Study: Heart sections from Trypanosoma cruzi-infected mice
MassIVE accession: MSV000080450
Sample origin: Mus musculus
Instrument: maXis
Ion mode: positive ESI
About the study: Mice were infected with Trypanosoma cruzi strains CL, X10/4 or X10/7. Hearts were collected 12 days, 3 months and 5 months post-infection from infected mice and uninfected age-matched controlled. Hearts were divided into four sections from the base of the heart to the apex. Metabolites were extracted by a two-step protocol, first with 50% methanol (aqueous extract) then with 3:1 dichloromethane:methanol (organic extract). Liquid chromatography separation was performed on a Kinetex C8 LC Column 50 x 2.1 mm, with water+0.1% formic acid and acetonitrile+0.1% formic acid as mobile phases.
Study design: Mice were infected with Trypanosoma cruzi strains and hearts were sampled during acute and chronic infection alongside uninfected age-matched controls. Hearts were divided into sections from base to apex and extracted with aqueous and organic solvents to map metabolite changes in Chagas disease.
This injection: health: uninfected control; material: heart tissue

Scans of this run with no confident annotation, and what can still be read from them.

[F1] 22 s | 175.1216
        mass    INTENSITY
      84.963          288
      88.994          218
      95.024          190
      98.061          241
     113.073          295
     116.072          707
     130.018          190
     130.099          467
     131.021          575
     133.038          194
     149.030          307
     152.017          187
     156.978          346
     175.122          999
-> Mass differences fit CH3NO to 130.099. By mass alone: 116.072 C5H10NO2+. Formula: undetermined. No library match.

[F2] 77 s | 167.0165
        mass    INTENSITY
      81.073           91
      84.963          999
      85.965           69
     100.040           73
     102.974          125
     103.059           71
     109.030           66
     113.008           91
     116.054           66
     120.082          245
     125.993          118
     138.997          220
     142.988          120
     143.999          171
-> Reads as inorganic or metal-containing ion. This scan alone may not settle the call.

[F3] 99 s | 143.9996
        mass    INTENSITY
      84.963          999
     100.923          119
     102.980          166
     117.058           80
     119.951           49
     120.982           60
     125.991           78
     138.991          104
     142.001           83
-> Reads as inorganic or metal-containing ion.

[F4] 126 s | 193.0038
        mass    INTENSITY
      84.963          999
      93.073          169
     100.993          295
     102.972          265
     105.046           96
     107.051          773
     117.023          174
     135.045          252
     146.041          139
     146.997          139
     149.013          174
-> Mass differences fit CO2 to 149.013, CH2O2 to 146.997. Formula: undetermined. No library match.

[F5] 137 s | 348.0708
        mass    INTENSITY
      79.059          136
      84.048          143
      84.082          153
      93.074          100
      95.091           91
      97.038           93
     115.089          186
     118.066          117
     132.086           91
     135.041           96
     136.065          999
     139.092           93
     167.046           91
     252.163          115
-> Ion formula C10H15N5O7P+; adduct and structure open. This scan alone may not settle the call.

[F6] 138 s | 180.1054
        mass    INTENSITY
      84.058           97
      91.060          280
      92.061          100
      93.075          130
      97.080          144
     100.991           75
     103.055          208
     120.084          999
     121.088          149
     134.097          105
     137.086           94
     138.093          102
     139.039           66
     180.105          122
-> Mass differences fit C2H4O2 to 120.084. Candidate ion formulas, none certain: C7H18NO2S+ 0.09. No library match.

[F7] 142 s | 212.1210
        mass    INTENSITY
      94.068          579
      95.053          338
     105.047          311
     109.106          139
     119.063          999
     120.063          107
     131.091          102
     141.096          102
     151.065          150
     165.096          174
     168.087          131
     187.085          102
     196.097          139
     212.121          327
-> Ion formula probably C10H18N3S+. This scan alone may not settle the call. Some main peaks are unassigned, so the spectrum may be mixed.

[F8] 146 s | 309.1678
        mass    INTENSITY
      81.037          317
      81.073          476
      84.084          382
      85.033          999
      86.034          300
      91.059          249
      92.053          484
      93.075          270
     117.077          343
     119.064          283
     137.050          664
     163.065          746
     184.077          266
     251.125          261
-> Formula: undetermined. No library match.

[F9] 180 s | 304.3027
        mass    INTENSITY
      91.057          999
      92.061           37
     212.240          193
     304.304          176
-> Ion formula probably C21H38N+. This scan alone may not settle the call. Some main peaks are unassigned, so the spectrum may be mixed.

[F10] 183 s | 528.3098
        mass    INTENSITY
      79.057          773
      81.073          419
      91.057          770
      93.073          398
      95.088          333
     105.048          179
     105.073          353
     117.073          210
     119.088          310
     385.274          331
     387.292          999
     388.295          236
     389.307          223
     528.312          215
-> Mass differences fit C2H8NO4P to 387.292. Ion formula probably C27H47NO7P+. This scan alone may not settle the call. Some main peaks are unassigned, so the spectrum may be mixed.

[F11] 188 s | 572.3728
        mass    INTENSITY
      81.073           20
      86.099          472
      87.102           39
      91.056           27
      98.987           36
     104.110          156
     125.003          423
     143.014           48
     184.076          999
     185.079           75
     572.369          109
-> Ion formula probably C28H56NNaO7P+. This ion alone may not settle the call.

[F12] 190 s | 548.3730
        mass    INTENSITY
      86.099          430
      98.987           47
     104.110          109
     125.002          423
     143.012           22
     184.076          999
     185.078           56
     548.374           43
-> Ion formula C28H55NO7P+; adduct and structure open. Class: Glycerophospholipids. This scan alone may not settle the call.

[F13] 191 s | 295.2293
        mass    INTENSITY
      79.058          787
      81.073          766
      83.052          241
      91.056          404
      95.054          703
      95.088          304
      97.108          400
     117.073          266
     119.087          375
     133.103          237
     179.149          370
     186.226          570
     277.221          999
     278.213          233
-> Mass differences fit H2O to 277.221. Fragment formulas: 133.103 C10H13+, 119.087 C9H11+. Ion formula probably C18H31O3+. Some main peaks are unassigned, so the spectrum may be mixed.

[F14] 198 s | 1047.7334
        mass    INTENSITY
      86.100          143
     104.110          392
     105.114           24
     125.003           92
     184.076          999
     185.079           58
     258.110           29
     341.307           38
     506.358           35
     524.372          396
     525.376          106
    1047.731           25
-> Ion formula C52H109N2O14P2+; adduct and structure open. Some main peaks are unassigned, so the spectrum may be mixed.

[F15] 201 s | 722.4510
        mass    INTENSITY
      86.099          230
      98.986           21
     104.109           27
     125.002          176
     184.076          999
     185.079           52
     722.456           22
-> Probably PC 28:2;O3, C36H68NO11P, as [M+H]+.

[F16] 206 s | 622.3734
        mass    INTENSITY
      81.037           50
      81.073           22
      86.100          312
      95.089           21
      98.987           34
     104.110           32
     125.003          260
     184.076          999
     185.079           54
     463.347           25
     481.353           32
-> C30H57NO10P+; most likely C30H56NO10P as [M+H]+. No structure assigned. Class: Glycerophospholipids.

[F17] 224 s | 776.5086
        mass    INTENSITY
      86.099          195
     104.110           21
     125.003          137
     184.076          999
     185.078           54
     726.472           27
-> Ion formula probably C40H75NO11P+. Class: Glycerophospholipids.
Chance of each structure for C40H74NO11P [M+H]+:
CCCCCCCCCCCCCC(=O)OCC(COP(=O)([O-])OCC[N+](C)(C)C)OC(=O)CC=CCC1C(O)CC(O)C1C=CC(O)CCCCC: 7%
CCCCCCCCCCCCCC(=O)OC(COC(=O)CC=CCC1C(O)CC(O)C1C=CC(O)CCCCC)COP(=O)([O-])OCC[N+](C)(C)C: 5%
not listed: 88%

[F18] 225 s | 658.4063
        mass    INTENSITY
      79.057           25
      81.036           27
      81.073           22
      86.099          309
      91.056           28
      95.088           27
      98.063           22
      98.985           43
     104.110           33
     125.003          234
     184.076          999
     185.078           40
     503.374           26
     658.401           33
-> Ion formula probably C32H62NNaO9P+. This ion alone may not settle the call.

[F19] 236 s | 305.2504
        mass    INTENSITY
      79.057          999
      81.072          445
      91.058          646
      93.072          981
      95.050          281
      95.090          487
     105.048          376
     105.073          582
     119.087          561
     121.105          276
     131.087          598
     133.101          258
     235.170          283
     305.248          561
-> Assigned ions: 235.170 C15H23O2+, 131.087 C10H11+, 119.087 C9H11+. Ion formula probably C20H33O2+. Some main peaks are unassigned, so the spectrum may be mixed.

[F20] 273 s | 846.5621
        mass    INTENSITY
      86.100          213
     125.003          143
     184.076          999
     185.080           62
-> A weak lead: PC 40:7;O2, C48H82NO10P, [M+H-H2O]+.

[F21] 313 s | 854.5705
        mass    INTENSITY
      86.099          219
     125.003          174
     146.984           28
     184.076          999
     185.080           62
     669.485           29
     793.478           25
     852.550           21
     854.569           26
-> Probably PC 42:10, C50H80NO8P, as [M+H]+. This scan alone may not settle the call.

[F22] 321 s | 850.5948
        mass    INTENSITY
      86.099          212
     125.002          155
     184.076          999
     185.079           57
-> C48H85NO9P+; most likely C48H84NO9P as [M+H]+. No structure assigned. Class: Glycerophospholipids.

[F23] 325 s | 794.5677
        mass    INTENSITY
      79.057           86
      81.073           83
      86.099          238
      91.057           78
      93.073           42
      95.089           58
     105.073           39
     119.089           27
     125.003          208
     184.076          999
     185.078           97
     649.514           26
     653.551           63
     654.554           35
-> Ion formula C45H81NO8P+; adduct and structure open. Class: Glycerophospholipids. This scan alone may not settle the call.

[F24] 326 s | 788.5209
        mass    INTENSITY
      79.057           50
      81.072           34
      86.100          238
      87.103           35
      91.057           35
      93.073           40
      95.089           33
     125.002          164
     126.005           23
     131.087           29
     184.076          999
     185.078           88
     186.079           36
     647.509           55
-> Ion formula probably C45H75NO8P+. This scan alone may not settle the call.

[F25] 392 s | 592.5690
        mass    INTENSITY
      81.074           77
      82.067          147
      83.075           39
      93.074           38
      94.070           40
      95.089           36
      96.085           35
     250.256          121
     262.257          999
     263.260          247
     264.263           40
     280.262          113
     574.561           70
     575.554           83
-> Ion formula C38H74NO3+; adduct and structure open. This scan alone may not settle the call. Some main peaks are unassigned, so the spectrum may be mixed.

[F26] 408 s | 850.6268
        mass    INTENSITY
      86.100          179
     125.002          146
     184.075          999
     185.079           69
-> Ion formula probably C49H87NO8P+.

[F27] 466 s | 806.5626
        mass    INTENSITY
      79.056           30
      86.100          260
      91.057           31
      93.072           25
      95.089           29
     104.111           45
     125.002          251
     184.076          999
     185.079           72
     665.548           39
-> C42H81NO11P+; most likely C42H80NO11P as [M+H]+. No structure assigned. Class: Glycerophospholipids.

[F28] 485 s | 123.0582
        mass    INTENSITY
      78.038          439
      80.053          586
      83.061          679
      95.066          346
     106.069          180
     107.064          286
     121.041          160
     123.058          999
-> Mass differences fit HNCO to 80.053, CH3NO to 78.038. Formula: undetermined. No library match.

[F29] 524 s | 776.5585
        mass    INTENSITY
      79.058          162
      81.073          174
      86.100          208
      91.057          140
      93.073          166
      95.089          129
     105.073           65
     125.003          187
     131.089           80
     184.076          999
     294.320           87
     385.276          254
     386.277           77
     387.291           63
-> Ion formula probably C45H79NO7P+. This scan alone may not settle the call.
